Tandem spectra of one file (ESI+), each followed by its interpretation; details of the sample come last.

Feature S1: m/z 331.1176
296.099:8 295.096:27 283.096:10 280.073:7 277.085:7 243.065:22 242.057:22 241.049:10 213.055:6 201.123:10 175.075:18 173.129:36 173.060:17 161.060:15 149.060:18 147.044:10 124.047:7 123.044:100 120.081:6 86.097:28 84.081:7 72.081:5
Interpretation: Neutral losses: 2 H2O to 295.096. Fragments with one fitting formula: 120.081 C8H10N+, 86.097 C5H12N+, 84.081 C5H10N+, 72.081 C4H10N+. Possible markers: 86.097 (leucine or isoleucine immonium). Candidate ion formulas, none certain: C10H25N2O6P2+, score 0.15. RT = 135 s

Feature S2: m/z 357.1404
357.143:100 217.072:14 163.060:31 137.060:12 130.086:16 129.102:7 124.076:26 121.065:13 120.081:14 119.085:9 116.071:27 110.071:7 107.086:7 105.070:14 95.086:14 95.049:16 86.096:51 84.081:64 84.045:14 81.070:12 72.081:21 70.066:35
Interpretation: Best ion formula, uncertain: C17H22N2NaO5+. This ion alone may not settle the call. RT = 144 s.
Peak assignments: 70.066 C4H8N+; 72.081 C4H10N+; 81.070 C6H9+; 84.045 C4H6NO+; 84.081 C5H10N+; 86.096 C5H12N+; 95.049 C6H7O+; 95.086 C7H11+; 105.070 C8H9+; 107.086 C8H11+; 116.071 C5H10NO2+; 119.085 C9H11+; 120.081 C8H10N+; 121.065 C8H9O+; 124.076 C7H10NO+; 129.102 C6H13N2O+; 130.086 C6H12NO2+; 137.060 C8H9O2+; 163.060 C6H11O5+; 217.072 C10H12NNaO3+•; 357.143 C17H22N2NaO5+ (precursor)

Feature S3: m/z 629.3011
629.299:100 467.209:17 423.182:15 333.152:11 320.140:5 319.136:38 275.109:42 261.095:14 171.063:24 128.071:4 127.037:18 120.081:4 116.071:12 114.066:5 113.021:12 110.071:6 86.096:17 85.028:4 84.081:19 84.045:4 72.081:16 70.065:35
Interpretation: Fragments with one fitting formula: 120.081 C8H10N+, 116.071 C5H10NO2+, 86.096 C5H12N+, 85.028 C4H5O2+, 84.081 C5H10N+, 84.045 C4H6NO+, 72.081 C4H10N+, 70.065 C4H8N+. Possible markers: 86.096 (leucine or isoleucine immonium), 84.081 (lysine or pipecolate immonium), 70.065 (proline immonium). RT = 111 s

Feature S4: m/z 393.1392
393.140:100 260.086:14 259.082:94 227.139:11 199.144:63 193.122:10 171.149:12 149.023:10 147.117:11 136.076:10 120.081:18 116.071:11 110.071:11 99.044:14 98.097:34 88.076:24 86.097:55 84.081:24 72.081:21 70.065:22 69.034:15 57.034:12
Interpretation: Neutral losses: C12H20O10 to 69.034. Fragments with one fitting formula: 147.117 C11H15+, 120.081 C8H10N+, 116.071 C5H10NO2+, 98.097 C6H12N+, 88.076 C4H10NO+, 86.097 C5H12N+, 84.081 C5H10N+, 72.081 C4H10N+, 70.065 C4H8N+, 69.034 C4H5O+, 57.034 C3H5O+. Possible markers: 120.081 (phenylalanine immonium), 86.097 (leucine or isoleucine immonium), 84.081 (lysine or pipecolate immonium). Candidate ion formulas, none certain: C17H21N4O7+, score 0.34. RT = 139 s

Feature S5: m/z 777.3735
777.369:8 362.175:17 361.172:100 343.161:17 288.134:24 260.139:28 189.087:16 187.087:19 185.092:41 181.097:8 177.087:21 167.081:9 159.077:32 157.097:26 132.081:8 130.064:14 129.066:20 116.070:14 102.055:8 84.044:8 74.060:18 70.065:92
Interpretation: Fragments with one fitting formula: 132.081 C9H10N+, 130.064 C9H8N+, 129.066 C5H9N2O2+, 116.070 C5H10NO2+, 102.055 C4H8NO2+, 84.044 C4H6NO+, 74.060 C3H8NO+, 70.065 C4H8N+. Possible markers: 70.065 (proline immonium). RT = 116 s

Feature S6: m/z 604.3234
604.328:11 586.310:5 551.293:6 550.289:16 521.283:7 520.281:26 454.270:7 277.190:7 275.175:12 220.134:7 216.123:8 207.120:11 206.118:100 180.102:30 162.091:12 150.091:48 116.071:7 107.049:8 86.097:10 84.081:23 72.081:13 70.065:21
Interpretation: Best ion formula, uncertain: C31H46N3O9+. RT = 135 s.
Peak assignments: 70.065 C4H8N+; 72.081 C4H10N+; 84.081 C5H10N+; 86.097 C5H12N+; 107.049 C7H7O+; 116.071 C5H10NO2+; 150.091 C9H12NO+; 162.091 C10H12NO+; 180.102 C10H14NO2+; 206.118 C12H16NO2+; 216.123 C10H18NO4+; 220.134 C13H18NO2+; 275.175 C16H23N2O2+; 277.190 C16H25N2O2+; 454.270 C26H36N3O4+; 520.281 C30H38N3O5+ (loss of CH8O4); 550.289 C31H40N3O6+ (loss of 3 H2O); 586.310 C31H44N3O8+ (loss of H2O); 604.328 C31H46N3O9+ (precursor)
Chance of each structure for C31H45N3O9 [M+H]+: O=C(CCc1ccc(O)cc1)NCCCN(CCCCNCC(=O)C(O)C(O)C(O)CO)C(=O)CCc1ccc(O)cc1 (in silico): 14%; none of these: 86%

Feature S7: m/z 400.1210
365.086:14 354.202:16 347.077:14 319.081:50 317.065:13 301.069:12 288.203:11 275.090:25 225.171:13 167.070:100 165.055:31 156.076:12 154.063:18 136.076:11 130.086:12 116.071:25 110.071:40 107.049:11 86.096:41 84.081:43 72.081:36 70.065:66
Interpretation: Neutral losses: H2O + NH3 to 365.086. Fragments with one fitting formula: 136.076 C8H10NO+, 116.071 C5H10NO2+, 86.096 C5H12N+, 84.081 C5H10N+, 72.081 C4H10N+, 70.065 C4H8N+. Possible markers: 86.096 (leucine or isoleucine immonium), 84.081 (lysine or pipecolate immonium), 70.065 (proline immonium). RT = 104 s

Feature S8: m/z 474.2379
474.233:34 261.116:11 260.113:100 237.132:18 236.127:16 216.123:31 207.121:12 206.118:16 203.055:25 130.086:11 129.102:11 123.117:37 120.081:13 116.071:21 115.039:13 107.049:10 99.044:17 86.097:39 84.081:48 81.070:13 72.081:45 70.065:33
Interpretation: Fragments with one fitting formula: 123.117 C9H15+, 120.081 C8H10N+, 116.071 C5H10NO2+, 115.039 C5H7O3+, 86.097 C5H12N+, 84.081 C5H10N+, 81.070 C6H9+, 72.081 C4H10N+, 70.065 C4H8N+. Possible markers: 86.097 (leucine or isoleucine immonium), 84.081 (lysine or pipecolate immonium), 70.065 (proline immonium). RT = 140 s

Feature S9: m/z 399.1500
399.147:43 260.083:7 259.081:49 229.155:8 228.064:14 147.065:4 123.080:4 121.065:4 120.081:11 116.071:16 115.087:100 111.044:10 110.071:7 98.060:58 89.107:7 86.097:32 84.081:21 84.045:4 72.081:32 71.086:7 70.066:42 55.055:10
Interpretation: Fragments with one fitting formula: 120.081 C8H10N+, 116.071 C5H10NO2+, 115.087 C5H11N2O+, 89.107 C4H13N2+, 86.097 C5H12N+, 84.081 C5H10N+, 72.081 C4H10N+, 71.086 C5H11+, 70.066 C4H8N+, 55.055 C4H7+. Possible markers: 86.097 (leucine or isoleucine immonium), 84.081 (lysine or pipecolate immonium), 70.066 (proline immonium). Candidate ion formulas, none certain: C16H23N4O8+, score 0.13. RT = 151 s

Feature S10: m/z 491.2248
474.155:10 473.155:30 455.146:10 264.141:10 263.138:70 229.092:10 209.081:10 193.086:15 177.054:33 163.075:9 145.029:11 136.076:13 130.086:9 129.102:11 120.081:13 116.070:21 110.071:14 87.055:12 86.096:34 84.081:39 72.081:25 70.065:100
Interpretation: Likely formula C22H30N6O7 ([M+H]+, ion C22H31N6O7+). Likely class: Polypeptides. RT = 117 s.
Peak assignments: 70.065 C4H8N+; 72.081 C4H10N+; 84.081 C5H10N+; 86.096 C5H12N+; 87.055 C3H7N2O+; 110.071 C5H8N3+; 116.070 C5H10NO2+; 120.081 C8H10N+; 129.102 C6H13N2O+; 130.086 C6H12NO2+; 136.076 C8H10NO+; 145.029 C9H5O2+; 163.075 C10H11O2+; 177.054 C10H9O3+; 193.086 C11H13O3+; 229.092 C8H13N4O4+; 263.138 C14H19N2O3+
Chance of each structure for C22H30N6O7 [M+H]+: NC(=O)CC(N)C(=O)NC(CC(N)=O)C(=O)N1CCCC1C(=O)NC(Cc1ccccc1)C(=O)O (in silico): 21%; none of these: 79%

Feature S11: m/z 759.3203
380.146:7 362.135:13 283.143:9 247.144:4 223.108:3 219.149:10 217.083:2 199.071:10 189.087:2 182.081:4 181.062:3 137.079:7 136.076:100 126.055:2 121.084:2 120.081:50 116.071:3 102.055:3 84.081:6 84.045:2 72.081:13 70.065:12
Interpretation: Fragments with one fitting formula: 120.081 C8H10N+, 84.081 C5H10N+, 72.081 C4H10N+, 70.065 C4H8N+. Possible markers: 120.081 (phenylalanine immonium). RT = 142 s

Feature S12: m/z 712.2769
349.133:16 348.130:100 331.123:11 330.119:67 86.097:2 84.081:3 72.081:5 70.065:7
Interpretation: Fragments with one fitting formula: 70.065 C4H8N+. Candidate ion formulas, none certain: C28H46N3O18+, score 0.08. RT = 108 s

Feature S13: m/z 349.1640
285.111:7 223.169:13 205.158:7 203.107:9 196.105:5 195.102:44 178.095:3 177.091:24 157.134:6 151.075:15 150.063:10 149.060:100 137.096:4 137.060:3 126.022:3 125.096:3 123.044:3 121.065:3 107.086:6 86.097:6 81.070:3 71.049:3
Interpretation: Best ion formula, uncertain: C19H25O6+. RT = 146 s.
Peak assignments: 107.086 C8H11+; 137.096 C9H13O+; 149.060 C9H9O2+; 151.075 C9H11O2+; 177.091 C11H13O2+; 195.102 C11H15O3+; 203.107 C13H15O2+; 205.158 C14H21O+; 285.111 C17H17O4+ (loss of C2H8O2)

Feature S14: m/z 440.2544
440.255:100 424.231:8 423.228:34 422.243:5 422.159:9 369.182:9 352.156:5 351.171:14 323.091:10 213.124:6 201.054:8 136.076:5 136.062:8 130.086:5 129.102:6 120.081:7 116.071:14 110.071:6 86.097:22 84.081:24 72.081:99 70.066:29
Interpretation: Best ion formula, uncertain: C25H34N3O4+. RT = 127 s.
Peak assignments: 70.066 C4H8N+; 72.081 C4H10N+; 84.081 C5H10N+; 86.097 C5H12N+; 110.071 C5H8N3+; 116.071 C5H10NO2+; 120.081 C8H10N+; 129.102 C6H13N2O+; 130.086 C6H12NO2+; 136.076 C8H10NO+; 201.054 C12H9O3+; 213.124 C10H17N2O3+; 351.171 C21H23N2O3+ (loss of C4H11NO); 352.156 C21H22NO4+ (loss of C4H12N2); 369.182 C21H25N2O4+ (loss of C4H9N); 422.243 C25H32N3O3+ (loss of H2O); 423.228 C25H31N2O4+ (loss of NH3); 440.255 C25H34N3O4+ (precursor)

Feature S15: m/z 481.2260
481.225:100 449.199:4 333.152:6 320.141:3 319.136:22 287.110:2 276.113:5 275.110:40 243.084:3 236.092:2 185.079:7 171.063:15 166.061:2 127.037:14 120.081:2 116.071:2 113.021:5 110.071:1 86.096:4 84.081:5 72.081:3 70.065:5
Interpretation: Neutral losses: CH4O to 449.199. Fragments with one fitting formula: 120.081 C8H10N+, 116.071 C5H10NO2+, 86.096 C5H12N+, 84.081 C5H10N+, 72.081 C4H10N+, 70.065 C4H8N+. RT = 102 s

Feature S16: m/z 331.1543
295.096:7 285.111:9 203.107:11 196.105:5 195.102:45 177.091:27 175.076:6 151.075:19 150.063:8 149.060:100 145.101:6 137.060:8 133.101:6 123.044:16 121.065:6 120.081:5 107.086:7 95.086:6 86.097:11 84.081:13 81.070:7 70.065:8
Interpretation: Fragments with one fitting formula: 145.101 C11H13+, 120.081 C8H10N+, 107.086 C8H11+, 95.086 C7H11+, 86.097 C5H12N+, 84.081 C5H10N+, 81.070 C6H9+, 70.065 C4H8N+. RT = 146 s

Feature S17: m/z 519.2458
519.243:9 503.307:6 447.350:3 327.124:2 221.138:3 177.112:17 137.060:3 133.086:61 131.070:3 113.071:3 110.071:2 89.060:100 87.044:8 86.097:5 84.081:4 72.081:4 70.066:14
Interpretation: Fragments with one fitting formula: 89.060 C4H9O2+, 87.044 C4H7O2+, 86.097 C5H12N+, 70.066 C4H8N+. Possible markers: 89.060 (polyethylene glycol unit). RT = 141 s

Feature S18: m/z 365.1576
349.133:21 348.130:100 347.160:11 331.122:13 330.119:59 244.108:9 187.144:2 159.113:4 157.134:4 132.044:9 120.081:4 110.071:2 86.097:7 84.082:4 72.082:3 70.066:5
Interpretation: Best ion formula, uncertain: C15H21N6O5+. RT = 108 s.
Peak assignments: 84.082 C5H10N+; 86.097 C5H12N+; 132.044 C8H6NO+; 244.108 C13H14N3O2+; 330.119 C15H16N5O4+ (loss of H2O + NH3); 348.130 C15H18N5O5+ (loss of NH3)

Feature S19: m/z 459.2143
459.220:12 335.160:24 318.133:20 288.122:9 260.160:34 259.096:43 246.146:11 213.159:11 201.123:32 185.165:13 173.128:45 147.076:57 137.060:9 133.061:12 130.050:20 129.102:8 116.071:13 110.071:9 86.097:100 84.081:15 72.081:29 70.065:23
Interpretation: Fragments with one fitting formula: 147.076 C5H11N2O3+, 130.050 C5H8NO3+, 116.071 C5H10NO2+, 110.071 C5H8N3+, 86.097 C5H12N+, 84.081 C5H10N+, 72.081 C4H10N+, 70.065 C4H8N+. Possible markers: 86.097 (leucine or isoleucine immonium), 84.081 (lysine or pipecolate immonium), 70.065 (proline immonium). RT = 119 s

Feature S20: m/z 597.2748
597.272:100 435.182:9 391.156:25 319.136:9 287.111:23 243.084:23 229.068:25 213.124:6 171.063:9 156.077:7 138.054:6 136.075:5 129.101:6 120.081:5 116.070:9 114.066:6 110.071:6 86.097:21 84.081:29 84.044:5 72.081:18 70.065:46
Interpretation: Fragments with one fitting formula: 120.081 C8H10N+, 116.070 C5H10NO2+, 110.071 C5H8N3+, 86.097 C5H12N+, 84.081 C5H10N+, 84.044 C4H6NO+, 72.081 C4H10N+, 70.065 C4H8N+. Possible markers: 86.097 (leucine or isoleucine immonium), 84.081 (lysine or pipecolate immonium), 70.065 (proline immonium). RT = 110 s

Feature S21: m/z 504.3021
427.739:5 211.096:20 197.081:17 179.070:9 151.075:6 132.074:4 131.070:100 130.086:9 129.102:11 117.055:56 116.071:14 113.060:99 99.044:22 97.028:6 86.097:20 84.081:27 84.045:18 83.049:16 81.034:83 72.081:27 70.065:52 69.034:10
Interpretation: Fragments with one fitting formula: 117.055 C5H9O3+, 116.071 C5H10NO2+, 86.097 C5H12N+, 84.081 C5H10N+, 84.045 C4H6NO+, 72.081 C4H10N+, 70.065 C4H8N+. Possible markers: 86.097 (leucine or isoleucine immonium), 84.081 (lysine or pipecolate immonium), 84.045 (glutamate or glutamine fragment). RT = 102 s

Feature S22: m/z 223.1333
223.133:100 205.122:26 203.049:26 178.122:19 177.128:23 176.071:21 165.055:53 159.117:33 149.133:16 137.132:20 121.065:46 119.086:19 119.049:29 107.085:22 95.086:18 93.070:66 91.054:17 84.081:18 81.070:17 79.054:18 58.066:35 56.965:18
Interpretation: Neutral losses: H2O to 205.122, CH2O2 to 177.128, CH2O2 + H2O to 159.117, C3H2O3 to 137.132. Fragments with one fitting formula: 159.117 C12H15+, 149.133 C11H17+, 137.132 C10H17+, 119.086 C9H11+, 107.085 C8H11+, 95.086 C7H11+, 93.070 C7H9+, 91.054 C7H7+, 84.081 C5H10N+, 81.070 C6H9+, 79.054 C6H7+, 58.066 C3H8N+. Possible markers: 91.054 (benzyl or tropylium), 84.081 (lysine or pipecolate immonium). RT = 106 s

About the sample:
Organism or sample type: Mus musculus
Mass spectrometer: Q Exactive
Study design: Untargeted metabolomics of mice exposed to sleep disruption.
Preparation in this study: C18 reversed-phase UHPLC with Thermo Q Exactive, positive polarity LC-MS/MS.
Strain: C57BL/6N
Treatment: sleep disruption (group not specified)
Method: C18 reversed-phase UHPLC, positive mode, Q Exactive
Project: ONR MouseStudy
Keywords: Sleep disruption
MassIVE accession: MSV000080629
